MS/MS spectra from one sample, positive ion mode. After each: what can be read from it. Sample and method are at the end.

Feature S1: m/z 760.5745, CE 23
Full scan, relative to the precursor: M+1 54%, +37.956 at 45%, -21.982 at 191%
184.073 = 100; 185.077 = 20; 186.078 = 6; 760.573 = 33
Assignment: Probably PC 34:2, C42H80NO8P, as [M+H]+. What was isolated is the M+2 isotope of that ion. (p = 0.83). Eluted at 427 s.

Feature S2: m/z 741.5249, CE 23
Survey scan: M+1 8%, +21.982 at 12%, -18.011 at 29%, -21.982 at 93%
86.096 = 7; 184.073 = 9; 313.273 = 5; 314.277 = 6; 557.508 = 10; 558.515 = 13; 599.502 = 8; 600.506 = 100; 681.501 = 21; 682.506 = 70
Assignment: Losses from the precursor: C2H8NO4P to 600.506. Ion formula C41H75NO8P+; adduct and structure open. What was isolated is the M+1 isotope of that ion. Eluted at 427 s.

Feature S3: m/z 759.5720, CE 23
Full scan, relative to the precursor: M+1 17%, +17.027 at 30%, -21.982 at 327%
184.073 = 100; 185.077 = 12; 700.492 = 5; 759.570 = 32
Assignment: A weak lead: PC 34:2, C42H80NO8P, [M+H]+. What was isolated is the M+1 isotope of that ion. (p = 0.50). Eluted at 426 s.

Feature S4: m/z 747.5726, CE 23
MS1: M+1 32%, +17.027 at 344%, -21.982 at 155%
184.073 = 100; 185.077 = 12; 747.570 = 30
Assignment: Lipid PC 33:1 (C41H80NO8P, [M+H]+); chains and positions are not fixed. What was isolated is the M+1 isotope of that ion. (p = 0.90). Eluted at 434 s.

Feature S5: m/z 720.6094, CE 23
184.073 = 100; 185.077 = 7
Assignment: Lipid SM 35:0;O2 (C40H83N2O6P, [M+H]+); chains and positions are not fixed. What was isolated is the M+1 isotope of that ion. (p = 0.91) The spectrum may be mixed. Eluted at 432 s.

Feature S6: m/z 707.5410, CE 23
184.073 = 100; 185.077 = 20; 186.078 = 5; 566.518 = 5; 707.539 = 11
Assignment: Probably PC 30:0, C38H76NO8P, as [M+H]+. What was isolated is the M+1 isotope of that ion. (p = 0.90) The spectrum may be mixed. Eluted at 425 s.

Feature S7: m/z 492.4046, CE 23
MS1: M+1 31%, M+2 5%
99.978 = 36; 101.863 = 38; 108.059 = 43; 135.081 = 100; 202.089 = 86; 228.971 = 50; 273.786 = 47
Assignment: Ion formula probably C30H54NO4+. Much of the strong signal is not assigned to this ion. Eluted at 433 s.

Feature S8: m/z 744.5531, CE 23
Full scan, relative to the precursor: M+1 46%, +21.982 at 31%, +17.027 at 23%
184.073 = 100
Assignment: Ion formula probably C41H79NO8P+. Eluted at 433 s.

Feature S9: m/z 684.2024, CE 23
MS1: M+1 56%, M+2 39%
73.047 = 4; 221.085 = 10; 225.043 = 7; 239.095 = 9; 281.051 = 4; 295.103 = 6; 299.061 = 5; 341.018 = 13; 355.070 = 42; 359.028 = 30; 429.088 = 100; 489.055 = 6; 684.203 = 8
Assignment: Likely siloxane background ion. (p = 0.95). Eluted at 428 s.

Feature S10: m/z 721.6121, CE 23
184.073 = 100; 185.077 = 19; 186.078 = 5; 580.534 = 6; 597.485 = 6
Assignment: Lipid SM 35:0;O2 (C40H83N2O6P, [M+H]+); chains and positions are not fixed. What was isolated is the M+2 isotope of that ion. (p = 0.91) The spectrum may be mixed. Eluted at 432 s.

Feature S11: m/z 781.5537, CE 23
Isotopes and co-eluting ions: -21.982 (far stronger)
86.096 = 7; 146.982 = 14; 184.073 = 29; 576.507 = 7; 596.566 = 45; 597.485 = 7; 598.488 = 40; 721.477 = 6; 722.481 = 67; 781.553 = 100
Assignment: Losses from the precursor: C3H9N to 722.481. Ion formula probably C44H79NO8P+. What was isolated is the M+1 isotope of that ion. Eluted at 430 s.

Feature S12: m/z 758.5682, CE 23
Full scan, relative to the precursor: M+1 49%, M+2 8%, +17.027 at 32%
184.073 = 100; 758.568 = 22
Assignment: Probably PC 34:2, C42H80NO8P, as [M+H]+. (p = 0.88). Eluted at 426 s.

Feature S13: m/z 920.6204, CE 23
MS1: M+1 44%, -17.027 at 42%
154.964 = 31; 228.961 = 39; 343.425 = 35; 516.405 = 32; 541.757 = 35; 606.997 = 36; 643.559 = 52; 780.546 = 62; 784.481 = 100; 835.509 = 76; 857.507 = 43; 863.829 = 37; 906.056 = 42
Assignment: Ion formula probably C48H91NO13P+. This ion alone may not settle the call. Much of the strong signal is not assigned to this ion. Eluted at 430 s.

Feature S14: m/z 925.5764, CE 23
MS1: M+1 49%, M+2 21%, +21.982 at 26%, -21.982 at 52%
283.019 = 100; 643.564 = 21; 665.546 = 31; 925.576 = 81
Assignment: C48H87NaO13P+; most likely C48H87O13P as [M+Na]+. No structure assigned. (p = 0.86). Eluted at 429 s.

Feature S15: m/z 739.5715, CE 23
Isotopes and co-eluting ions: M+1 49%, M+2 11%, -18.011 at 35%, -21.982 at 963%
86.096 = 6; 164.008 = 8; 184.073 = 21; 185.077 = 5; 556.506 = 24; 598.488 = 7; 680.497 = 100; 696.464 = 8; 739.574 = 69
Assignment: Losses from the precursor: C3H9N to 680.497. Fragment formulas: 680.497 C37H72NNaO6P+, 556.506 C35H67NNaO2+, 164.008 C2H8NNaO4P+. C40H81N2NaO6P+; most likely C40H81N2O6P as [M+Na]+. No structure assigned. Class: Sphingolipids. (p = 0.85). Eluted at 427 s.

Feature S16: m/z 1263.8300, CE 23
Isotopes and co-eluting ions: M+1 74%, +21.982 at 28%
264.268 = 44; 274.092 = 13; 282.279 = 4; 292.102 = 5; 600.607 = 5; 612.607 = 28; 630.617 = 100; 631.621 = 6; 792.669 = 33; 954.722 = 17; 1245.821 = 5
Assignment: Peaks explained: 954.722 C54H100NO12+, 792.669 C48H90NO7+, 264.268 C18H34N+. Ion formula C65H119N2O21+; adduct and structure open. Much of the strong signal is not assigned to this ion. Eluted at 426 s.

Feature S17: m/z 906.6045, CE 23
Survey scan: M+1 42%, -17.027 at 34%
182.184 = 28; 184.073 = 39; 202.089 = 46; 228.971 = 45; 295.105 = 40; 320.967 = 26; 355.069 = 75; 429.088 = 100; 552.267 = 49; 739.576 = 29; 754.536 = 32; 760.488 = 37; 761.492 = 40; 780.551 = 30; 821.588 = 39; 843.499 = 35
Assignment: Ion formula C47H89NO13P+; adduct and structure open. This ion alone may not settle the call. Eluted at 426 s.

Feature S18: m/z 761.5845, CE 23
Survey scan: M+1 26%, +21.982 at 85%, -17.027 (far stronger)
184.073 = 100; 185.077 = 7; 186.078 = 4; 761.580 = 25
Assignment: Probably PC 34:1, C42H82NO8P, as [M+H]+. What was isolated is the M+1 isotope of that ion. (p = 0.85). Eluted at 427 s.

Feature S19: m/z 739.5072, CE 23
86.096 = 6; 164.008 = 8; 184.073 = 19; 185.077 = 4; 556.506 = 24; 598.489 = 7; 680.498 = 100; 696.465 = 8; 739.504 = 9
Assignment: Ion formula probably C39H74NNaO8P+. Class: Glycerophospholipids. What was isolated is the M+1 isotope of that ion. (p = 0.76) The spectrum may be mixed. Eluted at 425 s.

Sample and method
Species: Homo sapiens
Acquired on: Thermo Orbitrap Exploris 240
Preparation in this study: Cells washed with PBS, scraped in cold 50% methanol, lipids extracted twice with chloroform, dried, resuspended in methanol:chloroform:isopropanol 1:1:1; reverse-phase C18 UHPLC, Orbitrap Exploris 240, positive mode, full scan with dd-MS2.
Treatment: mock infection
Time: 72 hours post infection
Material: cultured fibroblast cells
Strain: HFF-hTERT fibroblasts
Run details: infection status: Uninfected
Study: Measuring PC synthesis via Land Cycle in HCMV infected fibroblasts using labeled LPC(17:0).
